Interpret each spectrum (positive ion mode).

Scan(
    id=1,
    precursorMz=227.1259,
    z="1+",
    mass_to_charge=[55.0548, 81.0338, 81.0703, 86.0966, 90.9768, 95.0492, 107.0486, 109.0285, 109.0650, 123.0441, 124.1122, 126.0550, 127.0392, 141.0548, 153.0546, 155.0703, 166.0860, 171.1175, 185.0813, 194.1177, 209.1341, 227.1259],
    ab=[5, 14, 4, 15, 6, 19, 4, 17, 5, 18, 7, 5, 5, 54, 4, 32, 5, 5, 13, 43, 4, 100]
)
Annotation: Fragments with one fitting formula: 155.0703 C8H11O3+, 153.0546 C8H9O3+, 124.1122 C8H14N+, 123.0441 C7H7O2+, 109.0285 C6H5O2+, 95.0492 C6H7O+, 86.0966 C5H12N+, 55.0548 C4H7+. Possible markers: 86.0966 (leucine or isoleucine immonium). Observed at 2.9 min.

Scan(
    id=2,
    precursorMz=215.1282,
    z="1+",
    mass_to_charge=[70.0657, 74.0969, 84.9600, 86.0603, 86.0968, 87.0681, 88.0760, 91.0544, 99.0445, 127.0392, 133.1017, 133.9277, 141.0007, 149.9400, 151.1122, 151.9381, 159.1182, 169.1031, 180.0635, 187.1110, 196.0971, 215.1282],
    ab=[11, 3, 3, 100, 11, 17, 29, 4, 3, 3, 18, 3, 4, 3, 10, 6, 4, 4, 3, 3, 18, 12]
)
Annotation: Precursor loses CH2O2 + H2O to 151.1122. Fragments with one fitting formula: 151.1122 C10H15O+, 86.0968 C5H12N+, 70.0657 C4H8N+. Observed at 3.0 min.

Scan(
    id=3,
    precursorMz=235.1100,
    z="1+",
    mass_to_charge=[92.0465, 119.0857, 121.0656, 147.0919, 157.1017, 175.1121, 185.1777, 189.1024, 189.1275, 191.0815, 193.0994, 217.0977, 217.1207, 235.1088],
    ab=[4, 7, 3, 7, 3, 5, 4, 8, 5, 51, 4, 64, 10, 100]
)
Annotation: C12H15N2O3+; most likely C12H14N2O3 as [M+H]+. No structure assigned. Estimated probability 0.84. Observed at 2.9 min.
Peak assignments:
- 235.1088 = C12H15N2O3+ precursor
- 217.0977 = C12H13N2O2+
- 191.0815 = C10H11N2O2+
- 189.1024 = C11H13N2O+
- 147.0919 = C9H11N2+
- 121.0656 = C8H9O+
- 119.0857 = C9H11+

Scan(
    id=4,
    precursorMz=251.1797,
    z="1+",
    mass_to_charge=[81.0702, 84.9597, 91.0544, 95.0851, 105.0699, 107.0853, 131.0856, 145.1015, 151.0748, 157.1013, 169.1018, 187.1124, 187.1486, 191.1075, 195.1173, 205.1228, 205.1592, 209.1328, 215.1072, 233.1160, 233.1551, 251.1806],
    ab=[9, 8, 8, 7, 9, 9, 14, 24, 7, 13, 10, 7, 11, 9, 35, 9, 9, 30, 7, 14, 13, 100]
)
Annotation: Precursor loses C3H6 to 209.1328, C4H8 to 195.1173. Fragments with one fitting formula: 169.1018 C13H13+, 157.1013 C12H13+, 145.1015 C11H13+, 131.0856 C10H11+, 107.0853 C8H11+, 105.0699 C8H9+, 95.0851 C7H11+, 91.0544 C7H7+, 81.0702 C6H9+. Possible markers: 91.0544 (benzyl or tropylium). Observed at 3.0 min.

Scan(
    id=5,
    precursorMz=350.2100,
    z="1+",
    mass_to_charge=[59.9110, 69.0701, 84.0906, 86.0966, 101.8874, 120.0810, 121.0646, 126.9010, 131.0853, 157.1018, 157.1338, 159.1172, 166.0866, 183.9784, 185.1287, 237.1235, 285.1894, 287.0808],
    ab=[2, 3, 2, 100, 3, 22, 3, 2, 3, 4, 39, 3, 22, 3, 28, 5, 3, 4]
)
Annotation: Formula candidates: C15H32N3O4S+, score 0.47. Fragments with one fitting formula: 157.1338 C8H17N2O+, 120.0810 C8H10N+, 86.0966 C5H12N+. Possible markers: 120.0810 (phenylalanine immonium), 86.0966 (leucine or isoleucine immonium). Observed at 2.9 min.

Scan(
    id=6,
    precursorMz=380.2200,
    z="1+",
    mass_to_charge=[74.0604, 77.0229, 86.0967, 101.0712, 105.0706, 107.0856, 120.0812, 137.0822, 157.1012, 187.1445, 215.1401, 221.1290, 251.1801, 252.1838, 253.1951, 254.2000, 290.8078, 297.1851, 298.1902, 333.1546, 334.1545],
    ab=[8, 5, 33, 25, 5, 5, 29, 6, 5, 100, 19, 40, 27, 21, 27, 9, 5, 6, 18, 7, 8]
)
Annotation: Best ion formula, uncertain: C19H30N3O5+. This scan alone may not settle the call. Estimated probability 0.64. Observed at 3.0 min.
Peak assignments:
- 298.1902 = C15H26N2O4+•
- 252.1838 = C14H24N2O2+•
- 221.1290 = C12H17N2O2+
- 215.1401 = C10H19N2O3+
- 187.1445 = C9H19N2O2+
- 157.1012 = C12H13+
- 120.0812 = C8H10N+
- 107.0856 = C8H11+
- 105.0706 = C8H9+
- 101.0712 = C4H9N2O+
- 86.0967 = C5H12N+
- 77.0229 = C2H5O3+
- 74.0604 = C3H8NO+
Structure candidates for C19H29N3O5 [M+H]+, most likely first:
- Thr-Phe-Ile, CCC(C)C(NC(=O)C(Cc1ccccc1)NC(=O)C(N)C(C)O)C(=O)O, p=0.09
- Thr-Phe-Leu, CC(C)CC(NC(=O)C(Cc1ccccc1)NC(=O)C(N)C(C)O)C(=O)O, p=0.03
- other, p=0.88

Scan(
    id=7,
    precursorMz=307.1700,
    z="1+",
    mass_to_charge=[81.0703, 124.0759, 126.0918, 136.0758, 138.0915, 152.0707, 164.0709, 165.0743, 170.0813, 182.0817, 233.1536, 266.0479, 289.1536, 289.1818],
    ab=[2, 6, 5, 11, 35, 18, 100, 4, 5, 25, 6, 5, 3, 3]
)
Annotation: No annotation. Observed at 3.0 min.

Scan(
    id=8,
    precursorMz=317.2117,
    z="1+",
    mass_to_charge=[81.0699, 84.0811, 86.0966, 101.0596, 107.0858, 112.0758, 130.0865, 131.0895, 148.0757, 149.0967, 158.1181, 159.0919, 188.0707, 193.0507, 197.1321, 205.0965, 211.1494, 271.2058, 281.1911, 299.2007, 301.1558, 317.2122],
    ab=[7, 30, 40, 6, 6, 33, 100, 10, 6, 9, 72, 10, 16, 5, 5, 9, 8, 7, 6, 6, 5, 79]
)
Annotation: Fragments with one fitting formula: 149.0967 C10H13O+, 112.0758 C6H10NO+, 107.0858 C8H11+, 101.0596 C5H9O2+, 86.0966 C5H12N+, 84.0811 C5H10N+, 81.0699 C6H9+. Possible markers: 86.0966 (leucine or isoleucine immonium), 84.0811 (lysine or pipecolate immonium). Observed at 2.8 min.

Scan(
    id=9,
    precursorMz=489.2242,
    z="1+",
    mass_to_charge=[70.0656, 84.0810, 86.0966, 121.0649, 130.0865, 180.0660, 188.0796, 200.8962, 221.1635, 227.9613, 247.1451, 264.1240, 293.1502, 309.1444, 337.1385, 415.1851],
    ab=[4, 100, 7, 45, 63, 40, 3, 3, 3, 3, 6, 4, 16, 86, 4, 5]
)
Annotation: Formula candidates: C25H33N2O8+, score 0.18. Fragments with one fitting formula: 130.0865 C6H12NO2+, 121.0649 C8H9O+, 86.0966 C5H12N+, 84.0810 C5H10N+. Possible markers: 84.0810 (lysine or pipecolate immonium). Observed at 2.9 min.

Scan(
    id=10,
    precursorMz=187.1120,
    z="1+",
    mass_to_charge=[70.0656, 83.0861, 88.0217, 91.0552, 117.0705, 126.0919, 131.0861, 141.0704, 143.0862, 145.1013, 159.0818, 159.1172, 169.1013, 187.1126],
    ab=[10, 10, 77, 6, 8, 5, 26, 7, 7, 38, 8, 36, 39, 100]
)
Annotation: Precursor loses H2O to 169.1013, CO to 159.1172, C2H4 to 159.0818, C2H2O to 145.1013. Fragments with one fitting formula: 169.1013 C13H13+, 159.1172 C12H15+, 145.1013 C11H13+, 143.0862 C11H11+, 141.0704 C11H9+, 131.0861 C10H11+, 117.0705 C9H9+. Observed at 2.9 min.

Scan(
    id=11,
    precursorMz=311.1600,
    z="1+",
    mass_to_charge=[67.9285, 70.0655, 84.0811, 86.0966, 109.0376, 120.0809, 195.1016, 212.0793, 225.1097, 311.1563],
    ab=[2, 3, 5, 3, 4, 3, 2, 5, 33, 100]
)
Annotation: Fragments with one fitting formula: 120.0809 C8H10N+, 86.0966 C5H12N+, 84.0811 C5H10N+, 70.0655 C4H8N+. Observed at 2.8 min.

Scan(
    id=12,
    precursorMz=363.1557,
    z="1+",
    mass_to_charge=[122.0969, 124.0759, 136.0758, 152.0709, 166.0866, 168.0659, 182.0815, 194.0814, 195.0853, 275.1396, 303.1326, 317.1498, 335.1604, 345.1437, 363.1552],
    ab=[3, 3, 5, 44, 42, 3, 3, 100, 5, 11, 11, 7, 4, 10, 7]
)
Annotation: Best ion formula, uncertain: C18H23N2O6+. Estimated probability 0.50. Observed at 2.9 min.
Peak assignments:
- 363.1552 = C18H23N2O6+ precursor
- 345.1437 = C18H21N2O5+
- 317.1498 = C17H21N2O4+
- 275.1396 = C15H19N2O3+
- 194.0814 = C10H12NO3+
- 166.0866 = C9H12NO2+
- 152.0709 = C8H10NO2+
- 136.0758 = C8H10NO+

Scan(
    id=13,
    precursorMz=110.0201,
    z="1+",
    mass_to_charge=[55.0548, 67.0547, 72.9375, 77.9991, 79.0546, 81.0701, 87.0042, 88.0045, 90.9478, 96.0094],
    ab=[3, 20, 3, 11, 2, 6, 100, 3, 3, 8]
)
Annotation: Probably not a sample metabolite as such: magnesium adduct ion, MgC2H4N3O+. This scan alone may not settle the call. Estimated probability 0.90. Observed at 2.9 min.

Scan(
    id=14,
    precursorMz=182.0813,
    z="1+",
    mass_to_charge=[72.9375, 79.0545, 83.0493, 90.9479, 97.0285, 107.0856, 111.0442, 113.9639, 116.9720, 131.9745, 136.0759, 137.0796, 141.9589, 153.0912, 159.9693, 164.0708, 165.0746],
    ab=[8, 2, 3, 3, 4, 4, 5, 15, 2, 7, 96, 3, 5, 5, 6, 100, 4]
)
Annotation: C9H12NO3+; most likely C9H11NO3 as [M+H]+. No structure assigned. Estimated probability 0.89. Observed at 2.8 min.
Peak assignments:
- 164.0708 = C9H10NO2+
- 136.0759 = C8H10NO+
- 111.0442 = C6H7O2+

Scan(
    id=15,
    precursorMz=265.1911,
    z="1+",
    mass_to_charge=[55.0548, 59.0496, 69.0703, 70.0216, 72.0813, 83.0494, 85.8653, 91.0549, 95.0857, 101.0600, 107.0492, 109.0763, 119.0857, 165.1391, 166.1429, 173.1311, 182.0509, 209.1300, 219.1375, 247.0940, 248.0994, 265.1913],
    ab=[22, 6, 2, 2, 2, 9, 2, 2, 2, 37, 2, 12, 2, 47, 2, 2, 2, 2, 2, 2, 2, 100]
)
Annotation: Best ion formula, uncertain: C15H25N2O2+. Estimated probability 0.63. Observed at 3.0 min.
Peak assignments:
- 265.1913 = C15H25N2O2+ precursor
- 165.1391 = C10H17N2+
- 119.0857 = C9H11+
- 109.0763 = C6H9N2+
- 101.0600 = C5H9O2+
- 95.0857 = C7H11+
- 91.0549 = C7H7+
- 83.0494 = C5H7O+
- 69.0703 = C5H9+
- 59.0496 = C3H7O+
- 55.0548 = C4H7+

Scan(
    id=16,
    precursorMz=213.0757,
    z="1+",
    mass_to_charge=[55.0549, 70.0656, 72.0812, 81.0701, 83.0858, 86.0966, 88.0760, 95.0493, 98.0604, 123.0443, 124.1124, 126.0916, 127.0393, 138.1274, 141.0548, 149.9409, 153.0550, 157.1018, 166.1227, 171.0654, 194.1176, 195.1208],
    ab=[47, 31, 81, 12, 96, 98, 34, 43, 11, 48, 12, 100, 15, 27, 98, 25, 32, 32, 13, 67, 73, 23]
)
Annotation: Precursor loses C2H2O to 171.0654, C2H4O2 to 153.0550. Fragments with one fitting formula: 153.0550 C8H9O3+, 141.0548 C7H9O3+, 127.0393 C6H7O3+, 123.0443 C7H7O2+, 95.0493 C6H7O+, 83.0858 C6H11+, 81.0701 C6H9+, 70.0656 C4H8N+, 55.0549 C4H7+. Possible markers: 70.0656 (proline immonium). Observed at 2.9 min.

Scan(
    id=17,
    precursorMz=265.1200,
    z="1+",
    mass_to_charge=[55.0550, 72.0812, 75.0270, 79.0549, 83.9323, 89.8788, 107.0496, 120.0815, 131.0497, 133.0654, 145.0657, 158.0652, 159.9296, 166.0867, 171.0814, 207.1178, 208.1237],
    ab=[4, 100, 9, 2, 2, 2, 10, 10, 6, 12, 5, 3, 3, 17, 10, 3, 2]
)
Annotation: Fragments with one fitting formula: 120.0815 C8H10N+, 107.0496 C7H7O+, 72.0812 C4H10N+. Observed at 2.8 min.

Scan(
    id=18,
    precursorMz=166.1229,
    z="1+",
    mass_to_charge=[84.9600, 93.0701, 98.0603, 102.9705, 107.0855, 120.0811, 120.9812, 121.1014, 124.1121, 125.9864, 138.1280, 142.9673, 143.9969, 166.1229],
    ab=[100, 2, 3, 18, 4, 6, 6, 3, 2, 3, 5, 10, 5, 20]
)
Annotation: Best ion formula, uncertain: C10H16NO+. Much of the strong signal is not assigned to this ion. Observed at 3.0 min.

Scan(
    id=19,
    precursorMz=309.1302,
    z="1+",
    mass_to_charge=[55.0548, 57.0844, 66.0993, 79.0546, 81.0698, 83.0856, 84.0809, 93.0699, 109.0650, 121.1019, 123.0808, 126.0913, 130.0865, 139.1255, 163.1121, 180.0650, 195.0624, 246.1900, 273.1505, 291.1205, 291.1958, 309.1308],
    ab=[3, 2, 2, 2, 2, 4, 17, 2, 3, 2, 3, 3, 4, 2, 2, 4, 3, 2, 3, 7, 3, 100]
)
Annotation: Best ion formula, uncertain: C12H25N2O3S2+. This scan alone may not settle the call. Estimated probability 0.77. Observed at 2.9 min.
Peak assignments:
- 309.1308 = C12H25N2O3S2+ precursor
- 291.1205 = C12H23N2O2S2+
- 195.0624 = C6H15N2OS2+
- 163.1121 = C11H15O+
- 130.0865 = C6H12NO2+
- 126.0913 = C7H12NO+
- 123.0808 = C8H11O+
- 121.1019 = C9H13+
- 109.0650 = C7H9O+
- 93.0699 = C7H9+
- 84.0809 = C5H10N+
- 83.0856 = C6H11+
- 81.0698 = C6H9+
- 79.0546 = C6H7+
- 55.0548 = C4H7+

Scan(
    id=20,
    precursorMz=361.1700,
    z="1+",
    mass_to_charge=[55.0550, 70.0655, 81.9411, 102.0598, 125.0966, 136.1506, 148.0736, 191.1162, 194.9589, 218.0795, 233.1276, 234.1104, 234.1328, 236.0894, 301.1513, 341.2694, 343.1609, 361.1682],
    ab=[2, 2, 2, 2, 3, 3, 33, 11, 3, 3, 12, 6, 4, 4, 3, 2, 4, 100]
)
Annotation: Precursor loses H2O to 343.1609. Fragments with one fitting formula: 125.0966 C8H13O+, 70.0655 C4H8N+, 55.0550 C4H7+. Observed at 2.9 min.

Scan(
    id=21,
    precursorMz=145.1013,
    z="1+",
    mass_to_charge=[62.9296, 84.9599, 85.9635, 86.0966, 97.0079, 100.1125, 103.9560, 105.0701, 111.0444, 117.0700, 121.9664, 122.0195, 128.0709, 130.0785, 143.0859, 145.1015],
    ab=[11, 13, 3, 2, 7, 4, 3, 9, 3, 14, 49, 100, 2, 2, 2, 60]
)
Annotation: Best ion formula, uncertain: C11H13+. May be an in-source fragment. Much of the strong signal is not assigned to this ion. Observed at 2.9 min.

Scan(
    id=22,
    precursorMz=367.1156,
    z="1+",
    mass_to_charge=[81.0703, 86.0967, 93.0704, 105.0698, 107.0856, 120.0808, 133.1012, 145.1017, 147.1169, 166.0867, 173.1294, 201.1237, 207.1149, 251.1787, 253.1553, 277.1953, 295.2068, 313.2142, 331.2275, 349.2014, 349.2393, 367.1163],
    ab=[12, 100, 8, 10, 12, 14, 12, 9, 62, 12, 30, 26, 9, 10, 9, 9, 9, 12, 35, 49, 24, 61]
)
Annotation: Fragments with one fitting formula: 147.1169 C11H15+, 145.1017 C11H13+, 133.1012 C10H13+, 120.0808 C8H10N+, 107.0856 C8H11+, 105.0698 C8H9+, 93.0704 C7H9+, 86.0967 C5H12N+, 81.0703 C6H9+. Possible markers: 86.0967 (leucine or isoleucine immonium). Observed at 2.8 min.

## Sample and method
Source: Rattus norvegicus
Acquired on: Q Exactive
Preparation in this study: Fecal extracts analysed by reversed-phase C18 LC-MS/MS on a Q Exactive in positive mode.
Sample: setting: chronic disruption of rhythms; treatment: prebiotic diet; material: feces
Dataset: ONR Primary - Rat - fecal
